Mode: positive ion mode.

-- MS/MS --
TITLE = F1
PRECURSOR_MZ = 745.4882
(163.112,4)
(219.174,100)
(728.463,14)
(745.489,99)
Neutral losses: NH3 to 728.463. Peaks explained: 728.463 C44H62N3O6+, 219.174 C15H23O+, 163.112 C11H15O+. [M+NH4]+ of C44H61N3O6; best candidate, uncertain: CC(C)(C)c1cc(Cn2c(=O)n(Cc3cc(C(C)(C)C)c(O)c(C(C)(C)C)c3)c(=O)n(Cc3cc(C(C)(C)C)c(O)c(C(C)(C)C)c3)c2=O)ccc1O. Confidence 0.67. Observed at 4.3 min.
Candidates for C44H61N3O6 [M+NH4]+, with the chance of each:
  CC(C)(C)c1cc(Cn2c(=O)n(Cc3cc(C(C)(C)C)c(O)c(C(C)(C)C)c3)c(=O)n(Cc3cc(C(C)(C)C)c(O)c(C(C)(C)C)c3)c2=O)ccc1O 0.67
  none of these 0.33

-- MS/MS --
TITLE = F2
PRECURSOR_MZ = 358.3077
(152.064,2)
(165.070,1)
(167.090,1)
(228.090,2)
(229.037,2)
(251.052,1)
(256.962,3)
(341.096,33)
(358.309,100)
Composition C22H41NNaO+; not identified further. This ion alone may not settle the call. Observed at 4.0 min.

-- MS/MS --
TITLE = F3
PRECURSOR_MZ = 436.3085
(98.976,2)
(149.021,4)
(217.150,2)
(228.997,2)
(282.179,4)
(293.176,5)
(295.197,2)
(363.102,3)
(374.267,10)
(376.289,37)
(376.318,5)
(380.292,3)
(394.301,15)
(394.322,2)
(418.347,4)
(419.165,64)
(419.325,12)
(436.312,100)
Neutral losses: C2H2O to 394.301, C2H4O2 to 376.289. Observed at 4.6 min.

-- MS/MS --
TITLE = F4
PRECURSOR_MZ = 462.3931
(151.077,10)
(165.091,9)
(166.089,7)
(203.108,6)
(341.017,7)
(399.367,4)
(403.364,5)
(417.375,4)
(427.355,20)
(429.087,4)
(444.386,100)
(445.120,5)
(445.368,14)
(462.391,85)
Neutral losses: NH3 to 445.368, H2O to 444.386. Formula candidates: C29H52NO3+ (51% of fragment height). The first would be C29H51NO3 as [M+H]+. Under C29H52NO3+: fragment formulas: 445.368 C29H49O3+, 444.386 C29H50NO2+. Observed at 4.2 min.

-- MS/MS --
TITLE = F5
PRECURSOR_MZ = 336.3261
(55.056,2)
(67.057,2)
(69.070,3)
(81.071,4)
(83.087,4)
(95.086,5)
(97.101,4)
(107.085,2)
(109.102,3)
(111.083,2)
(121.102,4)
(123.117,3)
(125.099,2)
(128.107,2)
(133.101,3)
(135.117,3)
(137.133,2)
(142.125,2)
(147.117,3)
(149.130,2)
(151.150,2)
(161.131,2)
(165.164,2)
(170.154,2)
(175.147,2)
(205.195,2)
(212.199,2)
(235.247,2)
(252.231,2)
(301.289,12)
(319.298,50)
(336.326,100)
Main product ions: 301.289 C22H37+, 95.086 C7H11+, 81.071 C6H9+. Composition C22H42NO+; not identified further. Observed at 3.9 min.

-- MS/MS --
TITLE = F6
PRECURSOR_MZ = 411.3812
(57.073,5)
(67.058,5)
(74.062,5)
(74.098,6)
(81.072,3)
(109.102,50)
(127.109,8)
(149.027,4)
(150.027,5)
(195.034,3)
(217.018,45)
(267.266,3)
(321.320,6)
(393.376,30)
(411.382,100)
Fragment formulas: 393.376 C26H49O2+, 109.102 C8H13+. Best ion formula, uncertain: C26H51O3+. Confidence 0.58. Observed at 4.6 min.

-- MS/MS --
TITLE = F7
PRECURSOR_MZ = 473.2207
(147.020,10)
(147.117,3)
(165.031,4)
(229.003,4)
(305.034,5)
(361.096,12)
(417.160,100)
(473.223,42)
Neutral losses: C4H8 to 417.160. Formula candidates: C23H39O6P2+ (100% of fragment height). Observed at 4.7 min.

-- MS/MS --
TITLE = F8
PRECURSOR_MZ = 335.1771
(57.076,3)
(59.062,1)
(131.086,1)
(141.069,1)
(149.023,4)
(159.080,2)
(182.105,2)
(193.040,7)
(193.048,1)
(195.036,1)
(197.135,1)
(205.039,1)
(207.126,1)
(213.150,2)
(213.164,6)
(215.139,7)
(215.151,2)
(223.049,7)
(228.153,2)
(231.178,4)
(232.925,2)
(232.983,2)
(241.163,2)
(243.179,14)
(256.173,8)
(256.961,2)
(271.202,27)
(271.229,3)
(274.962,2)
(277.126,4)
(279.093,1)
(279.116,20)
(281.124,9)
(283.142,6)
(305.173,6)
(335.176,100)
Neutral losses: C4H8 to 279.116. Best ion formula, uncertain: C19H28O3P+. Possibly formed in the source. Observed at 4.7 min.

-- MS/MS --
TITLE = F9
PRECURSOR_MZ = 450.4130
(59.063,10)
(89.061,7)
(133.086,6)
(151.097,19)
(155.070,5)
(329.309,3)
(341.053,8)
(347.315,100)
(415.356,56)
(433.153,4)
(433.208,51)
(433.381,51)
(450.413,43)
Fragment formulas: 347.315 C20H43O4+, 151.097 C6H15O4+. C25H56NO5+; most likely C25H52O5 as [M+NH4]+. No structure assigned. Observed at 3.9 min.

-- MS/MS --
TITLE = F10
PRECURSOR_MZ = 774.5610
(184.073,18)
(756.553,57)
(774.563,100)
Neutral losses: H2O to 756.553. Assigned ions: 756.553 C42H79NO8P+, 184.073 C5H15NO4P+. Likely the lipid PC 34:2;O (C42H80NO9P, [M+H]+). Confidence 0.75. Observed at 4.5 min.

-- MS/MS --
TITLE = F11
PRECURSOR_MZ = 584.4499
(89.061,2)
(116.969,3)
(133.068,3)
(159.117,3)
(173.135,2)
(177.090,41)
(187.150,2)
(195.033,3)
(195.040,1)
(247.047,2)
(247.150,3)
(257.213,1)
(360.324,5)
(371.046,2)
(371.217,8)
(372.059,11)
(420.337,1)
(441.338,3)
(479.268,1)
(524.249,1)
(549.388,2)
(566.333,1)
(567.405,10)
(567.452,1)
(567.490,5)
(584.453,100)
C33H62NO7+; most likely C33H58O7 as [M+NH4]+. No structure assigned. A better scan would help confirm this. Confidence 0.75. Observed at 4.6 min.

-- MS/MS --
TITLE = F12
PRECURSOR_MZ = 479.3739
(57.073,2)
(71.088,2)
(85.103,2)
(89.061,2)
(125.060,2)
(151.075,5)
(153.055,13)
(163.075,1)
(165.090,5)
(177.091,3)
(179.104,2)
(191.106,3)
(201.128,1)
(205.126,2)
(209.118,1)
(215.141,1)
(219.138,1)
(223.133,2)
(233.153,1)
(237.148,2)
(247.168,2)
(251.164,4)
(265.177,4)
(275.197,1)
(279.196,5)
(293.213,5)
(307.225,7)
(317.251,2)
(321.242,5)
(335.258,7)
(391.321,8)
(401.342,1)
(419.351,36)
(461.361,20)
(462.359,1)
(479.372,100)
Main product ions: 461.361 C29H49O4+, 419.351 C27H47O3+, 391.321 C25H43O3+, 335.258 C21H35O3+, 321.242 C20H33O3+, 153.055 C8H9O3+. C29H51O5+; most likely C29H50O5 as [M+H]+. No structure assigned. Confidence 0.84. Observed at 4.3 min.

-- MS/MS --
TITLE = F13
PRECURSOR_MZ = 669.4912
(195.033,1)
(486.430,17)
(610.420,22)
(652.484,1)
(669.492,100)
Neutral losses: C3H9N to 610.420. Likely the lipid SM 30:1;O2 (C35H71N2O6P, [M+Na]+). Confidence 0.82. Observed at 4.5 min.

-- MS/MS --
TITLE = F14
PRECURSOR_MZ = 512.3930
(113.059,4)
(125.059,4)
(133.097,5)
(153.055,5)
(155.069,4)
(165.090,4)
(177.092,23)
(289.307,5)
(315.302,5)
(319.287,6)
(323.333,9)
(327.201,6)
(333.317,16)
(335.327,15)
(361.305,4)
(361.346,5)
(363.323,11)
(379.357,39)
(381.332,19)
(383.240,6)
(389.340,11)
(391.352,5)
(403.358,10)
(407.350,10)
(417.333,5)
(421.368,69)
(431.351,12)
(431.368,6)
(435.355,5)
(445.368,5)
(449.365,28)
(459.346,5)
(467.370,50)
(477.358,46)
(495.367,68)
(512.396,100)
Neutral losses: NH3 to 495.367, H2O + NH3 to 477.358. Fragments: 495.367 C29H51O6+, 477.358 C29H49O5+, 449.365 C28H49O4+, 421.368 C27H49O3+, 379.357 C25H47O2+, 177.092 C11H13O2+. C29H54NO6+; most likely C29H50O6 as [M+NH4]+. No structure assigned. Confidence 0.87. Observed at 3.9 min.

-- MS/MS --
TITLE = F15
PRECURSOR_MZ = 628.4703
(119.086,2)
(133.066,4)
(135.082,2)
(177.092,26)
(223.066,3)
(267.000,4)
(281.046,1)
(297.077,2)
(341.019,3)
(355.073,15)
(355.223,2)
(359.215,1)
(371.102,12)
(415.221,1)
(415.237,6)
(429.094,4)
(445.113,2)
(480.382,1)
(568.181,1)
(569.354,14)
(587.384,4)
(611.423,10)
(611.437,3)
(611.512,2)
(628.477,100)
Fragments with one fitting formula: 135.082 C9H11O+, 119.086 C9H11+. Observed at 4.4 min.

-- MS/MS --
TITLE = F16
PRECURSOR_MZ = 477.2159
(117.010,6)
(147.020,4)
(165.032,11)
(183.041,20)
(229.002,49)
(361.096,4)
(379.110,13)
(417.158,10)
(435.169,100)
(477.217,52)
Neutral losses: C3H6 to 435.169. Fragment formulas: 435.169 C19H33O7P2+, 417.158 C19H31O6P2+, 379.110 C15H25O7P2+, 361.096 C15H23O6P2+, 229.002 C5H11O6P2+, 165.032 C5H10O4P+. Best ion formula, uncertain: C22H39O7P2+. Class: Benzene and substituted derivatives. Confidence 0.74. Observed at 4.1 min.

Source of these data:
Organism or sample type: Homo sapiens
Time: baseline
Method: positive mode
Clinical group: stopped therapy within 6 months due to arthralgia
Material: serum
Treatment: before aromatase inhibitor therapy
Dataset: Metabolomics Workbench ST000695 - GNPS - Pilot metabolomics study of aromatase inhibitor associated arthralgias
